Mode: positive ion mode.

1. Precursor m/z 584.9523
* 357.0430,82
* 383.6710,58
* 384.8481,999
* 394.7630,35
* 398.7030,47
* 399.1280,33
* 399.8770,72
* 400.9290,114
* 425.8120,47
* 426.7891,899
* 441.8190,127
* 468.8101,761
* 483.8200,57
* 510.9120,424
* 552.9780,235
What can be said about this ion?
Reads as inorganic or metal-containing ion. Elutes at 2076 s.

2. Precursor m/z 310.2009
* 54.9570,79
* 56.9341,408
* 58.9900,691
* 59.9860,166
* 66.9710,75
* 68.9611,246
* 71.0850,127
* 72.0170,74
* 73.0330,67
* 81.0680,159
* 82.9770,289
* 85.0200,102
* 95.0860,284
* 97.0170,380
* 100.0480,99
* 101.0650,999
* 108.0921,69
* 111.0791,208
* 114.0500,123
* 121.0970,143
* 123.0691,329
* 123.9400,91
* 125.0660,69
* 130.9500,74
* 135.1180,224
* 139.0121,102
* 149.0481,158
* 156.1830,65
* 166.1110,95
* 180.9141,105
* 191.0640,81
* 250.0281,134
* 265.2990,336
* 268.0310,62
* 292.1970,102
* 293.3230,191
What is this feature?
Tentative composition C17H28NO4+. Much of the strong signal is not assigned to this ion. Elutes at 2076 s.

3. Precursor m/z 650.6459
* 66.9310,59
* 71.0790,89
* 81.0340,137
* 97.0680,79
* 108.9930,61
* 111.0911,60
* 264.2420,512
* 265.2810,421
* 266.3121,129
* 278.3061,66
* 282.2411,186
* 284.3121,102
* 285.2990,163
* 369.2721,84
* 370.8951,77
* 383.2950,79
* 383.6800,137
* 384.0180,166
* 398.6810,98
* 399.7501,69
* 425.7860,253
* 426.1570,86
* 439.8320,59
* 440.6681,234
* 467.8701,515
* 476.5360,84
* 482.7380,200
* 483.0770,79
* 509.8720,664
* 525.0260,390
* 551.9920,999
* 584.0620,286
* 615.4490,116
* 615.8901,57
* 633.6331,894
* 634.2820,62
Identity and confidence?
Tentative composition C42H84NO3+. A better scan would help confirm this. Much of the strong signal is not assigned to this ion. Elutes at 2076 s.

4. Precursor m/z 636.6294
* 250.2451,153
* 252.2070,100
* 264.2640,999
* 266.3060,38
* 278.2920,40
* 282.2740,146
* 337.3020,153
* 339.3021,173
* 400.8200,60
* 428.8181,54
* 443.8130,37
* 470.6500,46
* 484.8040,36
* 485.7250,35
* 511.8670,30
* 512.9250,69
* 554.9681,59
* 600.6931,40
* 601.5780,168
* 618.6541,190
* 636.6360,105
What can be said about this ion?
Tentative composition C41H82NO3+. Much of the strong signal is not assigned to this ion. Elutes at 2076 s.

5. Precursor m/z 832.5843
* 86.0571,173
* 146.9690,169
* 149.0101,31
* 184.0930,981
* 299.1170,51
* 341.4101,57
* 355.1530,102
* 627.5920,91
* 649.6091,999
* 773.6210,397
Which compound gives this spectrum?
Tentative composition C46H84NNaO8P+. A better scan would help confirm this. Elutes at 2076 s.

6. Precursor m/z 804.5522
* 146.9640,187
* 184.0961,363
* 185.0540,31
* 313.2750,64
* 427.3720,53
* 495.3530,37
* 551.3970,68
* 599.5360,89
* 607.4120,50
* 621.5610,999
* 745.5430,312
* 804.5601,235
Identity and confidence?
Ion C44H80NNaO8P+, likely [M+Na]+ of C44H80NO8P; structure open. Likely class: Glycerophospholipids. A better scan would help confirm this. Elutes at 2076 s.
Peaks: 621.5610: C43H73O2+; 607.4120: C35H60O6P+; 184.0961: C9H14NO3+

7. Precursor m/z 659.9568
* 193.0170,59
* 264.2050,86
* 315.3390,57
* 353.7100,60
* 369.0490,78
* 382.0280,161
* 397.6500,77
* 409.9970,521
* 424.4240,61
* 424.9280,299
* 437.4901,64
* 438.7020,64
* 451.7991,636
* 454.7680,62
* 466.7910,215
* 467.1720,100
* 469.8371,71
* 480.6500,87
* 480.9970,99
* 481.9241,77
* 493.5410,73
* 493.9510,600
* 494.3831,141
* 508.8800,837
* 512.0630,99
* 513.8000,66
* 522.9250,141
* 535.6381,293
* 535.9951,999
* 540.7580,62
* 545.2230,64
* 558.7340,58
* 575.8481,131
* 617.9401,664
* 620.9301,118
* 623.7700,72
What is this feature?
Reads as inorganic or metal-containing ion. Elutes at 2076 s.

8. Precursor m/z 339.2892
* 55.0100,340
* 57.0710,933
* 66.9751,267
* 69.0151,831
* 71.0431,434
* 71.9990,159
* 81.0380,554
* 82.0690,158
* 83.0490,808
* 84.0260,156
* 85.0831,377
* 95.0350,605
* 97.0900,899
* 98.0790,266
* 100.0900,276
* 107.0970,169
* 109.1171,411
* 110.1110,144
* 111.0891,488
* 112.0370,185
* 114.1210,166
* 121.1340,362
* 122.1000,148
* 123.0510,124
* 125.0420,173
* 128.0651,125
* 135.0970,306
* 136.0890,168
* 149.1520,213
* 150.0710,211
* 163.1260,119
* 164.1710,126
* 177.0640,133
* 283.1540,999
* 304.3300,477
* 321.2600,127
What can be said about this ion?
Not annotated. Elutes at 2076 s.

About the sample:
Organism: Homo sapiens
Instrument: Orbitrap Eclipse
Material: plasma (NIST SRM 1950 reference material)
Method: MS/MS in quadrupole linear ion trap
Data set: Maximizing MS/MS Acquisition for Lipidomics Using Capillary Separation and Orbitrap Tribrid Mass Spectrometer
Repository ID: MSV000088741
